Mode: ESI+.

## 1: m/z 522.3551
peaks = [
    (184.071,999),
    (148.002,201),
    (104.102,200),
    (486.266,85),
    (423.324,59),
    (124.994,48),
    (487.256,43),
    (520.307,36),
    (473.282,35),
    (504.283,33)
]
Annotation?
The ion is C26H53NO7P+. Retention 5.8 min.

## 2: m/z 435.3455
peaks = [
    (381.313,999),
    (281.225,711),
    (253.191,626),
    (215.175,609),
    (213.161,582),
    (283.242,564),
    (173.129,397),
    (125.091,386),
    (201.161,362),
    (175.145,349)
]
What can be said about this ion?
The ion is C27H47O4+. A better scan would help confirm this. Some main peaks are unassigned, so the spectrum may be mixed. Retention 5.9 min.

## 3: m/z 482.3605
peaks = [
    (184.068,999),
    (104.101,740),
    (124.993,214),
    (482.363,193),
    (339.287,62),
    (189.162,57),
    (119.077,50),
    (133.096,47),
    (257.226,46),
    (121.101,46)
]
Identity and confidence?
The ion is C24H53NO6P+. A better scan would help confirm this. Some main peaks are unassigned, so the spectrum may be mixed. Retention 6.0 min.

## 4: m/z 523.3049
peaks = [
    (184.069,999),
    (425.337,225,"C27H46NaO2+"),
    (104.102,199),
    (124.997,104),
    (148.000,93),
    (486.266,80),
    (339.287,67),
    (443.342,67),
    (155.009,48),
    (407.326,46)
]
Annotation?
Ion formula probably C27H48NaO6S+. Likely class: Steroids and steroid derivatives. A better scan would help confirm this. Retention 6.1 min.

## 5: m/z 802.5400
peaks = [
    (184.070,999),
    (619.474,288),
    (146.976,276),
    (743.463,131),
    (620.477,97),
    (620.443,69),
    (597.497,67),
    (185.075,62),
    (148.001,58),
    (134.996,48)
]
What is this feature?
Ion formula probably C46H77NO8P+. Retention 6.2 min.

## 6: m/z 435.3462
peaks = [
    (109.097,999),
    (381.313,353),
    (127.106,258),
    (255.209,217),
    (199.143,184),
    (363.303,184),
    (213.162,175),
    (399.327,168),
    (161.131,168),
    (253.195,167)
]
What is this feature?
The ion is C27H47O4+. A better scan would help confirm this. Some main peaks are unassigned, so the spectrum may be mixed. Retention 6.7 min.

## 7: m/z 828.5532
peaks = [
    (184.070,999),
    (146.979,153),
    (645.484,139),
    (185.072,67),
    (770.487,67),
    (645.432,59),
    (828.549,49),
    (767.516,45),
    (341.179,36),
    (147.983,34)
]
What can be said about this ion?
Ion formula probably C46H80NNaO8P+. Likely class: Glycerophospholipids. A better scan would help confirm this. Retention 6.8 min.

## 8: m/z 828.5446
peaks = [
    (184.071,999),
    (146.975,158),
    (645.480,110),
    (828.542,97,"C46H80NNaO8P+ (precursor)"),
    (185.072,87),
    (769.483,70,"C43H71NaO8P+"),
    (646.484,54),
    (425.208,49),
    (770.483,48),
    (666.474,43)
]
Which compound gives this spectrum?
Ion formula probably C46H80NNaO8P+. Likely class: Glycerophospholipids. Retention 6.8 min.

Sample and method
Source given for the study: animalia
Instrument: maXis
Preparation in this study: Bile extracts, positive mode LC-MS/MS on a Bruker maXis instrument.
Method: positive mode LC-MS/MS, maXis
Material: bile
Project: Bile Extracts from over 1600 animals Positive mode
Keywords: Bile Acids, Animals, Bile Salts
